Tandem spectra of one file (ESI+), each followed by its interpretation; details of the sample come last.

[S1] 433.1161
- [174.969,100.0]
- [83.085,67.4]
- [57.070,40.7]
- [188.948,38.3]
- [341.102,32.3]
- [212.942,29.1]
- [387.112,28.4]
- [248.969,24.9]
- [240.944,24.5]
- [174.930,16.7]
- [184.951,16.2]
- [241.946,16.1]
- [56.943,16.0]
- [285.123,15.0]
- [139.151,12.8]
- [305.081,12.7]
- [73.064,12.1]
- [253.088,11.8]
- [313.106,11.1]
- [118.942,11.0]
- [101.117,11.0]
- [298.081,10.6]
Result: Low-mass fragments fit 83.085 C6H11+, 73.064 C4H9O+, 57.070 C4H9+.

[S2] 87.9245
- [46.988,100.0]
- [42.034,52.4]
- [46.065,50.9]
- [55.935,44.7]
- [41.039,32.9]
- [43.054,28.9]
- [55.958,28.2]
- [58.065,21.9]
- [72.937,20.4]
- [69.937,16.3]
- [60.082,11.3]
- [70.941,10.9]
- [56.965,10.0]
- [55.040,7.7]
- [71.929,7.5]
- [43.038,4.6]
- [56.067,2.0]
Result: No annotation.

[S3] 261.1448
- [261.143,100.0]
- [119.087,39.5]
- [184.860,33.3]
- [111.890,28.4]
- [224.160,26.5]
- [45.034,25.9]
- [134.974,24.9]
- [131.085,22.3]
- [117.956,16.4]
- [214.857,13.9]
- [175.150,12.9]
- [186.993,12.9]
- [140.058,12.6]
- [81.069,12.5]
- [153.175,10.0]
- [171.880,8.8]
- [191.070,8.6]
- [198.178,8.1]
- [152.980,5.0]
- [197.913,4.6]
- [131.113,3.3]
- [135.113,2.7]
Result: Low-mass fragments fit 135.113 C5H15N2O2+, 81.069 C6H9+, 45.034 C2H5O+.

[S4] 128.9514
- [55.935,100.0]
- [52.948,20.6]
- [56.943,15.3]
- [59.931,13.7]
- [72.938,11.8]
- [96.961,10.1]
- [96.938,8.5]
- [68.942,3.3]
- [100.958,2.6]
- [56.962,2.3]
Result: Likely inorganic or metal-containing ion. Confidence 0.80.

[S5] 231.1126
- [189.101,100.0] = C11H13N2O+ loss of C2H2O
- [148.075,63.3] = C9H10NO+ loss of C4H5NO
- [84.961,52.4]
- [231.112,41.6] = C13H15N2O2+ precursor
- [203.117,41.2] = C12H15N2O+ loss of CO
- [43.019,37.1]
- [156.890,31.5]
- [144.083,26.6]
- [120.081,24.3] = C8H10N+
- [188.104,17.9]
- [174.076,16.6]
- [154.066,14.8] = C11H8N+ loss of C2H7NO2
- [184.866,14.8]
- [117.066,14.3] = C4H9N2O2+
- [110.061,14.1] = C6H8NO+
- [69.069,13.8] = C5H9+
- [173.066,13.1]
- [81.070,12.5] = C6H9+
- [175.084,11.8]
- [161.110,11.3]
- [190.083,10.7]
- [83.085,10.5] = C6H11+
Result: C13H15N2O2+; most likely C13H14N2O2 as [M+H]+. No structure assigned. Confidence 0.82.

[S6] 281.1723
- [171.062,100.0] = C6H12NaO4+
- [281.172,87.4] = C14H26NaO4+ precursor
- [85.028,23.8] = C4H5O2+
- [121.101,10.4] = C9H13+
- [193.083,10.3] = C9H14NaO3+ loss of C5H12O
- [100.040,9.9]
- [57.069,9.9] = C4H9+
- [125.056,9.7] = C5H10NaO2+
- [182.114,8.5]
- [249.039,6.4]
- [81.070,5.8] = C6H9+
- [202.079,4.6]
- [163.914,4.4]
- [227.143,4.4]
- [265.018,3.8]
- [263.086,3.8]
- [173.080,3.6]
- [95.082,3.5]
- [187.097,3.0]
- [112.992,3.0]
- [186.964,2.9]
- [250.168,2.8]
Result: Tentative composition C14H26NaO4+. Confidence 0.84.

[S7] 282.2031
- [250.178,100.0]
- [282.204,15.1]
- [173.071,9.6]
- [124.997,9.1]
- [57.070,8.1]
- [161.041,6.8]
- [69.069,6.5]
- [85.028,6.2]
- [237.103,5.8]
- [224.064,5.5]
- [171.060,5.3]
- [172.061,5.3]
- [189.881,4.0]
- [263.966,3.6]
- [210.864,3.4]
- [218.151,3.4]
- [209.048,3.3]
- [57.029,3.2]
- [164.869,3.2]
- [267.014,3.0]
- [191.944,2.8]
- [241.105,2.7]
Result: Low-mass fragments fit 57.070 C4H9+.

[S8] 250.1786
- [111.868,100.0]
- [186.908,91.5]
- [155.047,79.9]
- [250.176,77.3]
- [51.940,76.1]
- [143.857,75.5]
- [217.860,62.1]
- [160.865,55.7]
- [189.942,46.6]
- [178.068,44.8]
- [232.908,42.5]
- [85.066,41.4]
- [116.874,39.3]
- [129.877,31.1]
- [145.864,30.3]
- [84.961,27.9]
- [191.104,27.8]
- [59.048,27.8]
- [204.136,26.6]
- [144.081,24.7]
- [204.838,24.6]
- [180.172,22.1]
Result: Losses from the precursor: C2H6O to 204.136, C3H9N to 191.104.

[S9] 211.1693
- [95.085,100.0] = C7H11+
- [67.055,88.5] = C5H7+
- [55.054,76.9] = C4H7+
- [81.070,71.3] = C6H9+
- [109.100,26.2] = C8H13+
- [69.070,25.9] = C5H9+
- [93.070,19.8] = C7H9+
- [43.055,19.4] = C3H7+
- [83.086,17.5] = C6H11+
- [79.054,17.3] = C6H7+
- [91.054,15.5] = C7H7+
- [119.084,13.0]
- [133.101,11.6] = C10H13+ loss of C3H10O2
- [107.085,9.5] = C8H11+
- [55.019,7.8]
- [57.070,7.7] = C4H9+
- [105.071,6.8]
- [85.064,6.5] = C5H9O+
- [149.134,6.4]
- [162.986,5.5]
- [73.039,4.1]
- [97.100,3.8]
Result: Likely the lipid FA 13:1;O (C13H24O3, [M+H-H2O]+). Confidence 0.71.

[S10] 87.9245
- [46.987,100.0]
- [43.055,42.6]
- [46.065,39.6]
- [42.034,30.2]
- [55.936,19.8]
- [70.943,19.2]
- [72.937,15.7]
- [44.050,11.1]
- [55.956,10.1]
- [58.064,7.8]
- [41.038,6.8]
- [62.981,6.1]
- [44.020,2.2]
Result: Unassigned.

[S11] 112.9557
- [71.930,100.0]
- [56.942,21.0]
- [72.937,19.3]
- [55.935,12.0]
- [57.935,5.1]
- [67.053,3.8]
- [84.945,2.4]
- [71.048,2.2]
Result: Likely inorganic or metal-containing ion. Confidence 0.80.

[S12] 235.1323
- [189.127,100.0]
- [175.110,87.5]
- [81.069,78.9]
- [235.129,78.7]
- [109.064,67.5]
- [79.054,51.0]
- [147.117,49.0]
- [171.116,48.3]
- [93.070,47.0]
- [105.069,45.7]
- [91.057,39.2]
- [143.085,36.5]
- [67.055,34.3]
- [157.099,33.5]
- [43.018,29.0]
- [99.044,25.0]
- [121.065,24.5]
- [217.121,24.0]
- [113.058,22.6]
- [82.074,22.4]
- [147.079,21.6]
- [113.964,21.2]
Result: Losses from the precursor: H2O to 217.121, CH2O2 to 189.127, C2H4O2 to 175.110, CH2O2 + H2O to 171.116. Low-mass fragments fit 171.116 C13H15+, 147.117 C11H15+, 143.085 C11H11+, 121.065 C8H9O+, 105.069 C8H9+, 99.044 C5H7O2+, 93.070 C7H9+, 81.069 C6H9+, 79.054 C6H7+, 67.055 C5H7+, 43.018 C2H3O+.

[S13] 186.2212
- [186.220,100.0] = C12H28N+ precursor
- [130.158,68.4] = C8H20N+ loss of C4H8
- [57.069,66.6] = C4H9+
- [41.039,21.0] = C3H5+
- [74.097,18.0] = C4H12N+
- [70.940,9.8]
- [116.931,6.2]
- [52.939,6.1]
- [100.955,4.8]
- [84.045,4.5]
- [124.965,4.4]
- [132.064,4.1]
- [51.940,3.5]
- [98.970,3.0]
- [93.058,2.7]
- [154.956,1.8]
- [155.199,1.5]
Result: Tentative composition C12H28N+. The call may need more than this one scan. Confidence 0.84.

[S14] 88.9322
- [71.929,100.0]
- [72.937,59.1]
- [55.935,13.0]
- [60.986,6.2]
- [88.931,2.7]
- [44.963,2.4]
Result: Likely inorganic or metal-containing ion. Confidence 0.80.

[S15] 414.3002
- [414.300,100.0] = C26H40NO3+ precursor
- [321.256,65.5] = C24H33+ loss of C2H7NO3
- [339.268,62.6] = C24H35O+ loss of C2H5NO2
- [76.040,59.3] = C2H6NO2+
- [215.179,36.2] = C16H23+
- [175.147,31.5] = C13H19+
- [161.130,20.0]
- [149.131,19.3] = C11H17+
- [201.163,18.9] = C15H21+
- [243.211,18.8] = C18H27+
- [187.147,17.0] = C14H19+
- [199.149,15.3]
- [229.157,14.8] = C16H21O+
- [79.053,14.3] = C6H7+
- [135.117,13.9] = C10H15+
- [147.116,13.2] = C11H15+
- [137.096,12.2] = C9H13O+
- [158.079,12.1]
- [159.118,11.9]
- [81.070,11.4] = C6H9+
- [151.110,10.5]
- [163.148,10.2] = C12H19+
Result: Tentatively glycodeoxycholic acid, CC(CCC(=O)NCC(=O)O)C1CCC2C3CCC4CC(O)CCC4(C)C3CC(O)C12C (C26H43NO5, [M+H-2H2O]+). Class: Steroids and steroid derivatives. Confidence 0.52.
Structure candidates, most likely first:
52% glycodeoxycholic acid, CC(CCC(=O)NCC(=O)O)C1CCC2C3CCC4CC(O)CCC4(C)C3CC(O)C12C as [M+H-2H2O]+
11% Glycoursodeoxycholic acid, CC(CCC(=O)NCC(=O)O)C1CCC2C3C(O)CC4CC(O)CCC4(C)C3CCC12C as [M+H-2H2O]+
8% CC(CCC(=O)NCC(=O)O)C1CCC2C3CC=C4CC(O)CCC4(C)C3CCC12C as [M+H-H2O]+
29% other

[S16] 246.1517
- [142.159,100.0] = C9H20N+
- [200.145,81.7]
- [58.995,74.0] = C2H3S+
- [81.070,67.7] = C6H9+
- [101.042,54.2] = C5H9S+
- [172.860,50.5]
- [83.086,47.6] = C6H11+
- [87.027,42.6] = C4H7S+
- [229.125,40.9] = C12H21O2S+ loss of NH3
- [67.055,39.7]
- [69.070,30.9] = C5H9+
- [76.022,30.3] = C2H6NS+
- [55.054,24.7] = C4H7+
- [128.874,22.7]
- [123.118,22.3]
- [88.040,20.0]
- [86.989,17.1] = C3H3OS+
- [116.053,17.1] = C5H10NS+
- [104.999,16.7]
- [90.036,15.3]
- [57.070,15.3] = C4H9+
- [246.150,14.0] = C12H24NO2S+ precursor
Result: Tentatively 2-octyl-1,3-thiazolidine-4-carboxylic acid, CCCCCCCCC1NC(C(=O)O)CS1 (C12H23NO2S, [M+H]+). Class: Carboxylic acids and derivatives. Confidence 0.68.
Structure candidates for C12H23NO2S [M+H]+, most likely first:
68% 2-octyl-1,3-thiazolidine-4-carboxylic acid, CCCCCCCCC1NC(C(=O)O)CS1
32% other

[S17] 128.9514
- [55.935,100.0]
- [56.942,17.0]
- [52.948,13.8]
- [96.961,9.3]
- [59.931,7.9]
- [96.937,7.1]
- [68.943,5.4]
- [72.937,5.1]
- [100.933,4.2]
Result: Likely inorganic or metal-containing ion. Confidence 0.80.

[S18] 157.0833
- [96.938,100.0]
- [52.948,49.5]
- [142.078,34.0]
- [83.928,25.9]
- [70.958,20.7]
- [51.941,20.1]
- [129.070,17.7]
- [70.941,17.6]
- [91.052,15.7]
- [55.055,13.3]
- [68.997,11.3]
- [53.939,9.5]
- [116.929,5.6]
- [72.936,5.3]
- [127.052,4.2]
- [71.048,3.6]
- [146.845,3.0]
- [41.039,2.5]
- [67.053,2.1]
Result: No confident match or formula.

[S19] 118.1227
- [59.073,100.0]
- [58.065,70.8] = C3H8N+ loss of C3H8O
- [44.050,20.6] = C2H6N+ loss of C4H10O
- [72.937,19.3]
- [72.080,12.5] = C4H10N+ loss of C2H6O
- [100.112,11.0] = C6H14N+ loss of H2O
- [45.034,9.4] = C2H5O+ loss of C4H11N
- [74.097,7.5] = C4H12N+ loss of C2H4O
- [118.122,6.1] = C6H16NO+ precursor
- [73.938,4.1]
- [59.930,3.1]
- [91.055,2.8]
- [89.938,2.7]
- [67.935,2.2]
- [71.929,2.0]
Result: [M+H]+ of C6H15NO, probably N,N-Diethylethanolamine, CCN(CC)CCO. Class: Organonitrogen compounds. Confidence 0.78.
Structure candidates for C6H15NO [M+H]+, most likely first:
78% N,N-Diethylethanolamine, CCN(CC)CCO
22% other

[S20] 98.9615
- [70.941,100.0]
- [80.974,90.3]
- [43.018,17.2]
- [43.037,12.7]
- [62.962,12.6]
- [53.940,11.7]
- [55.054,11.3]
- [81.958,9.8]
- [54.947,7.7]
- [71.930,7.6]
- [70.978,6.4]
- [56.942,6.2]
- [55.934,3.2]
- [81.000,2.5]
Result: Likely inorganic or metal-containing ion. Confidence 0.80.

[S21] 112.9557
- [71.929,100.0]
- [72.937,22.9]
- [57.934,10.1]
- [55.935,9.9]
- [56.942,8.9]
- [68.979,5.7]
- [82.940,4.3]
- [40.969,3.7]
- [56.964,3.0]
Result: Likely inorganic or metal-containing ion. Confidence 0.80.

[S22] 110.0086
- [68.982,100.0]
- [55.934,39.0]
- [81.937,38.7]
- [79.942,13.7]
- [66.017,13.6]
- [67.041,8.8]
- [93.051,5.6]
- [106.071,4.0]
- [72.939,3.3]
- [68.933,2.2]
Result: Likely inorganic or metal-containing ion. Confidence 0.80.

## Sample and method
Sample origin: Homo sapiens
MS platform: 6545 Q-TOF LC/MS
Study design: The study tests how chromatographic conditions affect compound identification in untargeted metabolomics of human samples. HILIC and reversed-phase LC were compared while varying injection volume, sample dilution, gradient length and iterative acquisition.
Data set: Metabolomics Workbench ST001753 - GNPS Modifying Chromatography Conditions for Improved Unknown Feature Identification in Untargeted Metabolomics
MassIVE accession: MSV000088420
